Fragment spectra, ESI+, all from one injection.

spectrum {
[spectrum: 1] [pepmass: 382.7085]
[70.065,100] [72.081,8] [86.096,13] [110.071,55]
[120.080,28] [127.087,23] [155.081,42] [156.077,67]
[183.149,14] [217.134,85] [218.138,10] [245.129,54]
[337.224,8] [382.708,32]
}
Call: Low-mass fragments fit 156.077 C6H10N3O2+, 155.081 C7H11N2O2+, 127.087 C6H11N2O+, 110.071 C5H8N3+, 86.096 C5H12N+, 72.081 C4H10N+, 70.065 C4H8N+. Commonly read as 110.071 (histidine immonium), 70.065 (proline immonium), though other structures fit. No formula scored well. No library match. RT = 232 s

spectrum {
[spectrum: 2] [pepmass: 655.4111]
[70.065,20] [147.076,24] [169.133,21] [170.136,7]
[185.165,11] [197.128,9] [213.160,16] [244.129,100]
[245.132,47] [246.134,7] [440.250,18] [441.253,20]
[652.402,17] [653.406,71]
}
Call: Low-mass fragments fit 169.133 C9H17N2O+, 147.076 C5H11N2O3+, 70.065 C4H8N+. Commonly read as 70.065 (proline immonium), though other structures fit. No formula scored well. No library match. RT = 240 s

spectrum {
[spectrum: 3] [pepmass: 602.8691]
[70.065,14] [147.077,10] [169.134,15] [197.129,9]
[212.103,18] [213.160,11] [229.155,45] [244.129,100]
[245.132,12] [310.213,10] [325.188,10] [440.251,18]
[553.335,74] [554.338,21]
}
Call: Low-mass fragments fit 169.134 C9H17N2O+, 147.077 C5H11N2O3+, 70.065 C4H8N+. No formula scored well. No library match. RT = 241 s

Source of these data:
Organism or sample type: Burkholderia
MS platform: impact
Genotype: hmgA variant
Strain: Burkholderia cenocepacia K56-2
Extract: solid-phase extraction
Medium: LB
Study: Burkholderia trimethoprim LB
Keywords: Burkholderia, Trimethoprim
